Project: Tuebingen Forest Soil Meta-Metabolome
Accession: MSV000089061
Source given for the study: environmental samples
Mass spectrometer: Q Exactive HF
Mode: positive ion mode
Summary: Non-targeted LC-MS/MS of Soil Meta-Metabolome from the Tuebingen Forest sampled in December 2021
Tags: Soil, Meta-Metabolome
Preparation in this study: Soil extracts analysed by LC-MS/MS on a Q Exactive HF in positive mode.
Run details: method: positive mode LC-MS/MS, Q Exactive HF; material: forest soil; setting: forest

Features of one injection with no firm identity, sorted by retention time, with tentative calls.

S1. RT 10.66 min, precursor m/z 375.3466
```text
'57.071': 553 "C4H9+"
'59.050': 88 "C3H7O+"
'69.070': 105 "C5H9+"
'71.086': 408 "C5H11+"
'74.097': 690
'85.102': 189 "C6H13+"
'89.060': 1000
'90.977': 95
'95.086': 59 "C7H11+"
'107.071': 55 "C4H11O3+"
'133.086': 173
'151.096': 106 "C6H15O4+"
'163.058': 53
'175.058': 106
'175.149': 53 "C13H19+"
'195.123': 81
'218.103': 274
'303.347': 53
```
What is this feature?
Tentatively 1-[2-[2-(2-butoxyethoxy)ethoxy]ethoxy]dodecane, CCCCCCCCCCCCOCCOCCOCCOCCCC or a related isomer (C22H46O4, [M+H]+). Confidence 0.56.
Ranked candidates for C22H46O4 [M+H]+: 1-[2-[2-(2-butoxyethoxy)ethoxy]ethoxy]dodecane, CCCCCCCCCCCCOCCOCCOCCOCCCC 56% | 2-[2-(2-hexadecoxyethoxy)ethoxy]ethanol, CCCCCCCCCCCCCCCCOCCOCCOCCO 9% | not listed 35%

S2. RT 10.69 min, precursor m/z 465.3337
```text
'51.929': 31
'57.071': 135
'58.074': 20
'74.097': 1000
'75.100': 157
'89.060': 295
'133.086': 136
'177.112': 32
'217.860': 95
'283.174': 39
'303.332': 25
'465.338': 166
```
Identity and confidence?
Tentative composition C26H50KO4+. Another ion of the same compound would help confirm this. Some main peaks are unassigned, so the spectrum may be mixed.

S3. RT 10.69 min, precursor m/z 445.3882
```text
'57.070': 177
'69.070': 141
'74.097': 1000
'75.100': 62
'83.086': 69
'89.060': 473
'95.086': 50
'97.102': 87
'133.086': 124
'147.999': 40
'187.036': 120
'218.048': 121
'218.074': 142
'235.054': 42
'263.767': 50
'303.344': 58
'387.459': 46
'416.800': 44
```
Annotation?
Tentative composition C26H53O5+. Another ion of the same compound would help confirm this. Some main peaks are unassigned, so the spectrum may be mixed.

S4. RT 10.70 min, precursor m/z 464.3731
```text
'57.071': 140 "C4H9+"
'59.050': 24
'71.086': 32
'74.097': 1000
'75.100': 40
'85.102': 21
'89.060': 35
```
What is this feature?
Tentative composition C28H50NO4+. Confidence 0.81.

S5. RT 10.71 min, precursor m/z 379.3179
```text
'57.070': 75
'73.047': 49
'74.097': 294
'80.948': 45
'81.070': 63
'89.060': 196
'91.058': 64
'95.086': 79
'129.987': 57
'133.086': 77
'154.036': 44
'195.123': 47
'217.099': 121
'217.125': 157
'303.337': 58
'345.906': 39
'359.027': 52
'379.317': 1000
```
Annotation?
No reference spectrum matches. Formula: undetermined. Small ions: 95.086 C7H11+, 89.060 C4H9O2+, 81.070 C6H9+, 74.097 C4H12N+, 57.070 C4H9+. Possible markers: 89.060 (polyethylene glycol unit).

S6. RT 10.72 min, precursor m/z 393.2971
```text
'57.071': 118 "C4H9+"
'69.071': 169 "C5H9+"
'71.086': 46 "C5H11+"
'74.097': 576
'75.096': 37
'83.086': 44 "C6H11+"
'89.060': 509
'95.086': 73 "C7H11+"
'107.071': 57 "C4H11O3+"
'129.988': 74
'133.086': 172
'177.111': 46
'195.123': 199
'281.173': 72 "C14H26NaO4+"
'303.312': 80
'303.352': 76
'393.297': 1000 "precursor"
```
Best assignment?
Tentative composition C22H42NaO4+. The call may need more than this one scan. Confidence 0.63.

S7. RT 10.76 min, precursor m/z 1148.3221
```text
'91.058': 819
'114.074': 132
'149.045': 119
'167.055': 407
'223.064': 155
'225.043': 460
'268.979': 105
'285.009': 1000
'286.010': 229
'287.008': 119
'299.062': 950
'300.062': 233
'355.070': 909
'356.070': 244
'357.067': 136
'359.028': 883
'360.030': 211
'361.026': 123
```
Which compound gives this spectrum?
Likely siloxane background ion. Confidence 0.95.

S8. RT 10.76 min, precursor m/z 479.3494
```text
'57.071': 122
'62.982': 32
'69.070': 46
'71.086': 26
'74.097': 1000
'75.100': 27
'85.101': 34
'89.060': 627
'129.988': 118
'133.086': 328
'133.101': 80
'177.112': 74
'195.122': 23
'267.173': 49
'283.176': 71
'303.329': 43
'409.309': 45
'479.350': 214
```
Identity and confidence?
Tentative composition C27H52KO4+. Another ion of the same compound would help confirm this.
